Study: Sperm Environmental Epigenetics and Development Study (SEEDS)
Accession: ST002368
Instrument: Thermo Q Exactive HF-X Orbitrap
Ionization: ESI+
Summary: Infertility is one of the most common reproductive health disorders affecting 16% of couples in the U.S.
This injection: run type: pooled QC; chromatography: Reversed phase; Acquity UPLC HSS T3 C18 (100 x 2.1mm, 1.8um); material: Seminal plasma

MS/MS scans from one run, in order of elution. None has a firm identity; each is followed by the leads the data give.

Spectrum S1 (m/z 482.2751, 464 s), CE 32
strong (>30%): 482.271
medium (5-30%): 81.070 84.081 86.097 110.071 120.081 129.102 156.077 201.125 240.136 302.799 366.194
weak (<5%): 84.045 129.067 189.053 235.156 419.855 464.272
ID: Fragments with one fitting formula: 156.077 C6H10N3O2+, 129.102 C6H13N2O+, 120.081 C8H10N+, 86.097 C5H12N+, 84.081 C5H10N+, 84.045 C4H6NO+, 81.070 C6H9+.

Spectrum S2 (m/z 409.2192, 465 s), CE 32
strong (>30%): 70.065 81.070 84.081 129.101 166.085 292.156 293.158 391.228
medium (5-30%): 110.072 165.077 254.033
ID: Fragments with one fitting formula: 84.081 C5H10N+, 81.070 C6H9+, 70.065 C4H8N+. The spectrum may be mixed.

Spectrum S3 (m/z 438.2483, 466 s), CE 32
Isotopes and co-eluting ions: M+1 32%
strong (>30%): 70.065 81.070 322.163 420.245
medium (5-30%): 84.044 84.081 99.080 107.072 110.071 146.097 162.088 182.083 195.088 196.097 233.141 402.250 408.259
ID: Ion formula probably C23H36NO7+.
